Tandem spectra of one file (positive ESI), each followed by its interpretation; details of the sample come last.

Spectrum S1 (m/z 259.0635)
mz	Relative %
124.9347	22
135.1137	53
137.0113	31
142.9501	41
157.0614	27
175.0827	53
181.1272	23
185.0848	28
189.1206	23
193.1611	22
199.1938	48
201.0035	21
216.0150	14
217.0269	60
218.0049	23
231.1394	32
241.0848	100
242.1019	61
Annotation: Not annotated. RT 36.5 min.

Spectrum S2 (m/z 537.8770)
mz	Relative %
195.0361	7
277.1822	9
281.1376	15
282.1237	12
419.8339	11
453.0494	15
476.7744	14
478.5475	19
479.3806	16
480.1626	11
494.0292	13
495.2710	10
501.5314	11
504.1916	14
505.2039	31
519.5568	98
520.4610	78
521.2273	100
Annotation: Reads as inorganic or metal-containing ion. A better scan would help confirm this. Estimated probability 0.78. RT 36.6 min.

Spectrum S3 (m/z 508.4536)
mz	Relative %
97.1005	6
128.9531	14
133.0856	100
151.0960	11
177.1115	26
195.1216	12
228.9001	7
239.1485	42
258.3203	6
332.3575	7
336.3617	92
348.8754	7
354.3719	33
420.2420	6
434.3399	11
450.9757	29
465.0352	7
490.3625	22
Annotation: Tentatively 2-[2-[2-[2-(2-octadecoxyethoxy)ethoxy]ethoxy]ethoxy]ethanol, CCCCCCCCCCCCCCCCCCOCCOCCOCCOCCOCCO or a related isomer (C28H58O6, [M+NH4]+). RT 36.7 min.

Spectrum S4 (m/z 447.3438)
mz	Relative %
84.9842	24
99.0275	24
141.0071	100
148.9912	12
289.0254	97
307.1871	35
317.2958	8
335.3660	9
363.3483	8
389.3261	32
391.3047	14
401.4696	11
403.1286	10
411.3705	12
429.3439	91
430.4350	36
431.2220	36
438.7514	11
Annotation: Ion formula probably C28H47O4+. Some main peaks are unassigned, so the spectrum may be mixed. RT 36.7 min.

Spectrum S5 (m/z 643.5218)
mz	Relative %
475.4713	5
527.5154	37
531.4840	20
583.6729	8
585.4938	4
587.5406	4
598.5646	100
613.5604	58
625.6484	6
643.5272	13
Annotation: Reads as inorganic or metal-containing ion. Estimated probability 0.65. RT 36.8 min.

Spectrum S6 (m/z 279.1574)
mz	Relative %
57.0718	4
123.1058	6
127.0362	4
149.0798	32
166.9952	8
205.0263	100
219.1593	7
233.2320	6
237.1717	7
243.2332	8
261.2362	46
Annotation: Ion formula probably C16H23O4+. Some main peaks are unassigned, so the spectrum may be mixed. RT 37.0 min.

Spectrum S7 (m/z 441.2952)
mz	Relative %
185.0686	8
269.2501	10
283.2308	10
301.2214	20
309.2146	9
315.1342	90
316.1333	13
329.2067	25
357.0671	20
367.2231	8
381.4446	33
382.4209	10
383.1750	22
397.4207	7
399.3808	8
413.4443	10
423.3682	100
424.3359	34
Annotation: Ion formula probably C26H42NaO4+. Another ion of the same compound would help confirm this. RT 37.0 min.

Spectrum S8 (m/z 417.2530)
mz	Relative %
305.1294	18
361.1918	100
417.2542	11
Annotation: C25H38O3P+; most likely C25H37O3P as [M+H]+. No structure assigned. Class: Benzene and substituted derivatives. Estimated probability 0.87. RT 37.1 min.
Possible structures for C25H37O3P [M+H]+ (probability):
- 0.08 CC(C)(C)c1ccc(OP(C)(=O)Oc2ccc(C(C)(C)C)cc2C(C)(C)C)cc1 (in silico)
- 0.05 Cc1ccc(OP(O)Oc2ccc(C(C)(C)C)cc2C(C)(C)C)c(C(C)(C)C)c1
- 0.04 Cc1cc(C(C)(C)C)ccc1OP(O)Oc1ccc(C(C)(C)C)cc1C(C)(C)C
- 0.83 other
Peaks:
- 305.1294 C17H22O3P+
- 361.1918 C21H30O3P+ (loss of C4H8)
- 417.2542 C25H38O3P+ (precursor)

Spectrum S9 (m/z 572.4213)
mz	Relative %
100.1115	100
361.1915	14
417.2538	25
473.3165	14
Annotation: Fragments with one fitting formula: 100.1115 C6H14N+. Tentative formulas, best first: C35H59NO3P+ (95% of fragment height). RT 37.4 min.

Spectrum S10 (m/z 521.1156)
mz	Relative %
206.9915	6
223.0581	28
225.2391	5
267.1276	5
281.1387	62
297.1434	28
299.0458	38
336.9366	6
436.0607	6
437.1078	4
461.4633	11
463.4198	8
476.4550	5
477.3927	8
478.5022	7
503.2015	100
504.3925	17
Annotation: Reads as siloxane background ion. A better scan would help confirm this. Estimated probability 0.93. RT 37.6 min.

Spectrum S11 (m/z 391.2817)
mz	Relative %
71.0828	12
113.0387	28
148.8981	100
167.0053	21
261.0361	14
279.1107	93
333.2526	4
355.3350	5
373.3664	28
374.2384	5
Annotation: Ion formula probably C24H39O4+. Some main peaks are unassigned, so the spectrum may be mixed. RT 37.7 min.

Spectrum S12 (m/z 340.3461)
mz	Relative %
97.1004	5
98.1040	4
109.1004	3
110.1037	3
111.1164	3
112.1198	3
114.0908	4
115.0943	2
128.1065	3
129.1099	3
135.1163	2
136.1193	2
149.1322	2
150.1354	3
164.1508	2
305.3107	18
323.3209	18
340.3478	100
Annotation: Mass differences fit NH3 to 323.3209, H2O + NH3 to 305.3107. Fragments with one fitting formula: 135.1163 C10H15+, 128.1065 C7H14NO+, 111.1164 C8H15+, 109.1004 C8H13+, 97.1004 C7H13+. RT 37.8 min.

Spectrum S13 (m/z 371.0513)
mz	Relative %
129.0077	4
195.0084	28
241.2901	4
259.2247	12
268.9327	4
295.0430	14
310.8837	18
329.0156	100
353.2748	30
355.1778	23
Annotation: Reads as metal adduct ion. A better scan would help confirm this. Estimated probability 0.74. RT 38.0 min.

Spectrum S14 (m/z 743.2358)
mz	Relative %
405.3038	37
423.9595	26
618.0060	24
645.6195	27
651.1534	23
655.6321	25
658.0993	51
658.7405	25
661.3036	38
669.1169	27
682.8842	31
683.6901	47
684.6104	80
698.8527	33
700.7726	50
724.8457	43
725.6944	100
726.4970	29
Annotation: Ion formula probably C33H43O19+. Some main peaks are unassigned, so the spectrum may be mixed. RT 38.3 min.

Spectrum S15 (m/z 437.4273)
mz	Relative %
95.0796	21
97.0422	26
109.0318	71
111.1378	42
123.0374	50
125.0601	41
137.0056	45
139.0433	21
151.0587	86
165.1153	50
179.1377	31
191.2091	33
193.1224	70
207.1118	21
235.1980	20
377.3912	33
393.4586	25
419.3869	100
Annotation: Fragments with one fitting formula: 125.0601 C7H9O2+. RT 38.3 min.

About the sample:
Organism or sample type: Homo sapiens
Mass spectrometer: LTQ Orbitrap Velos
Material: Calu-3 2B4 cells
Method: lipidomics, positive mode
Time: 0 hours
Treatment: MERS-CoV delta35 mutant infection
Data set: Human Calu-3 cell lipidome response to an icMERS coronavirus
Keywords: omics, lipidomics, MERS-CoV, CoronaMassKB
